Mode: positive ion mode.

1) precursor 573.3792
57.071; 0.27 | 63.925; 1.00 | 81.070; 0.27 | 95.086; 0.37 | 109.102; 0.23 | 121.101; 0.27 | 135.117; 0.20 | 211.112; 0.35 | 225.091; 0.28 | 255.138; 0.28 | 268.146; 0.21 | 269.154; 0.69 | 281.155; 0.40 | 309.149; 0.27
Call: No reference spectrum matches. No formula scored well. Small ions: 109.102 C8H13+, 95.086 C7H11+, 81.070 C6H9+. Retention time: 8.0 min.

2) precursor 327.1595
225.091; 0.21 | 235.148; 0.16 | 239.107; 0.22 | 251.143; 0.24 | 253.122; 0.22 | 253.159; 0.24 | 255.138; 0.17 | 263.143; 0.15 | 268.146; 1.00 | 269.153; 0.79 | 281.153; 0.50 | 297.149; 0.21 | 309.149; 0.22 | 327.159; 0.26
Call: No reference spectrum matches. No formula scored well. Retention time: 8.5 min.

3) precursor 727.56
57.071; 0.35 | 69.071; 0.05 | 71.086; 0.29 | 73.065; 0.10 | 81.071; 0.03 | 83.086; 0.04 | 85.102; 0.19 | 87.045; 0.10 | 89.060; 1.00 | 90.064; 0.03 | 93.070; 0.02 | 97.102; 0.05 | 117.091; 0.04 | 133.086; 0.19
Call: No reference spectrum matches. No formula scored well. Small ions: 97.102 C7H13+, 89.060 C4H9O2+, 87.045 C4H7O2+, 85.102 C6H13+. Often a marker: 89.060 (polyethylene glycol unit); isomers are possible. Retention time: 8.1 min.

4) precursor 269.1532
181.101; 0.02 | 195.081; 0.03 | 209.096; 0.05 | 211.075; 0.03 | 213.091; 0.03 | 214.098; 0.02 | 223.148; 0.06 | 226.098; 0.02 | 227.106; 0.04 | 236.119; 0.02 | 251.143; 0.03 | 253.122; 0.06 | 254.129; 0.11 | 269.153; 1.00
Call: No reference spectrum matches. No formula scored well. Retention time: 8.5 min.

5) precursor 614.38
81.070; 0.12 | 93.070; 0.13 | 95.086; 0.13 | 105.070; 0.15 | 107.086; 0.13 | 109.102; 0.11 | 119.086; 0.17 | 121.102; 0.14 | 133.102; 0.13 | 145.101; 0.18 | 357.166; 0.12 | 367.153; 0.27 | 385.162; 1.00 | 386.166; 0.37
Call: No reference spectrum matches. No formula scored well. Small ions: 145.101 C11H13+, 119.086 C9H11+, 107.086 C8H11+, 105.070 C8H9+, 95.086 C7H11+, 93.070 C7H9+, 81.070 C6H9+. Retention time: 8.0 min.

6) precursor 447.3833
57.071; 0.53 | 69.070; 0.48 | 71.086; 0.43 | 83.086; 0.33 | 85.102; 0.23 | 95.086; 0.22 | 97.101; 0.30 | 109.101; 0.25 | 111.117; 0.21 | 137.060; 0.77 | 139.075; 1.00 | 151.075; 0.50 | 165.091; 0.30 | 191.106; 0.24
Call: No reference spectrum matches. No formula scored well. Small ions: 111.117 C8H15+, 109.101 C8H13+, 97.101 C7H13+, 95.086 C7H11+, 85.102 C6H13+, 83.086 C6H11+, 71.086 C5H11+, 69.070 C5H9+. Retention time: 8.1 min.

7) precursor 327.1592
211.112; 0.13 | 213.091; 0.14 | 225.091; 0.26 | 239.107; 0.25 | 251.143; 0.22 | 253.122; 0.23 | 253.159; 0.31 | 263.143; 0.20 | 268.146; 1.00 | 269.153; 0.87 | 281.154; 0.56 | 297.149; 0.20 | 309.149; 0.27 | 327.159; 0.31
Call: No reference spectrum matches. No formula scored well. Retention time: 8.0 min.

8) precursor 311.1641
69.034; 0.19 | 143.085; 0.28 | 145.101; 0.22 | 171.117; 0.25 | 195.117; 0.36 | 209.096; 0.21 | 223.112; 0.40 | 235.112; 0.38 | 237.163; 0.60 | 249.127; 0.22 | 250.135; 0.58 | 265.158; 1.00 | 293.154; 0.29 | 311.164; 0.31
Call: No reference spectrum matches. No formula scored well. Small ions: 171.117 C13H15+, 145.101 C11H13+, 143.085 C11H11+. Retention time: 8.5 min.

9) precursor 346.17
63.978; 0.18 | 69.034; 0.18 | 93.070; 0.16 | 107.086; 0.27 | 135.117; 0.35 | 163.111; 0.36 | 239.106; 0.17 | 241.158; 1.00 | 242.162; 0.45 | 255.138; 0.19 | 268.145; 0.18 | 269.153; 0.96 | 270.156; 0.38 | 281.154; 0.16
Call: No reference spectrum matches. No formula scored well. Small ions: 107.086 C8H11+, 93.070 C7H9+, 69.034 C4H5O+. Retention time: 8.5 min.

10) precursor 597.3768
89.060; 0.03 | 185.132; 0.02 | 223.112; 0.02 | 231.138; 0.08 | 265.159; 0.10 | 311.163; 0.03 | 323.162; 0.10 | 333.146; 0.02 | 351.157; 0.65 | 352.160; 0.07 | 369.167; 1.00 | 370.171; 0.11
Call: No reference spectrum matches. No formula scored well. Retention time: 8.1 min.

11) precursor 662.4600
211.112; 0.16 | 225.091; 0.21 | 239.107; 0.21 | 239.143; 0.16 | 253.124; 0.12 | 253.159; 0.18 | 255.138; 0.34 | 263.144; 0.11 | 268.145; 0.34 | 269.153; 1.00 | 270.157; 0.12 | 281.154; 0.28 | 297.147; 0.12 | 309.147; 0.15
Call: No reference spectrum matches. No formula scored well. Retention time: 8.5 min.

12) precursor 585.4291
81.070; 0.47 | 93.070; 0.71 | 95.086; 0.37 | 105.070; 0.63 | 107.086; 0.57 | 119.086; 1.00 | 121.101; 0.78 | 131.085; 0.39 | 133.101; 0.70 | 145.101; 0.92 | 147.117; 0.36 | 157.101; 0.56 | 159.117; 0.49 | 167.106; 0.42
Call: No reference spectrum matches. No formula scored well. Small ions: 159.117 C12H15+, 131.085 C10H11+, 119.086 C9H11+, 107.086 C8H11+, 105.070 C8H9+, 95.086 C7H11+, 93.070 C7H9+, 81.070 C6H9+. Retention time: 8.0 min.

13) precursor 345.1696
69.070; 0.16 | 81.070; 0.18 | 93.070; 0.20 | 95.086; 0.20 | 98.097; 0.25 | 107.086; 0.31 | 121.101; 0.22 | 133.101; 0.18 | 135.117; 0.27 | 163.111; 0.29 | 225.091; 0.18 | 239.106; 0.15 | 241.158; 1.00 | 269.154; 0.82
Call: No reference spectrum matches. No formula scored well. Small ions: 107.086 C8H11+, 98.097 C6H12N+, 95.086 C7H11+, 93.070 C7H9+, 81.070 C6H9+, 69.070 C5H9+. Retention time: 8.5 min.

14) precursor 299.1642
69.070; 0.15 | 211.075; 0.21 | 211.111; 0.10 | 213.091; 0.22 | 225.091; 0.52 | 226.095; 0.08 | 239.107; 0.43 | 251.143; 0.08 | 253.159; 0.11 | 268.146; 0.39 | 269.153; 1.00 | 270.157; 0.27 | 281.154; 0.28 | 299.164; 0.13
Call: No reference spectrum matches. No formula scored well. Small ions: 69.070 C5H9+. Retention time: 8.5 min.

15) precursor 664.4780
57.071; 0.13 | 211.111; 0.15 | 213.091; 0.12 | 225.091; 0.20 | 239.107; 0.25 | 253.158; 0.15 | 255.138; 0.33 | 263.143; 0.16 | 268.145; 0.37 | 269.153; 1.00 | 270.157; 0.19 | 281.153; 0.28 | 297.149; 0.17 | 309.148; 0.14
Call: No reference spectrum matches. No formula scored well. Retention time: 8.5 min.

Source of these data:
Sample origin: Euphorbiaceae
Mass spectrometer: Q-Exactive Plus
Preparation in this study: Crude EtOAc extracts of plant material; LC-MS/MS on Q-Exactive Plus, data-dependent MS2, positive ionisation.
Extract: ethyl acetate
Method: Q-Exactive Plus, ddMS2, positive mode
Setting: New Caledonia
Material: plant crude extract
Study: New Caledonian Euphorbiaceae part2
Repository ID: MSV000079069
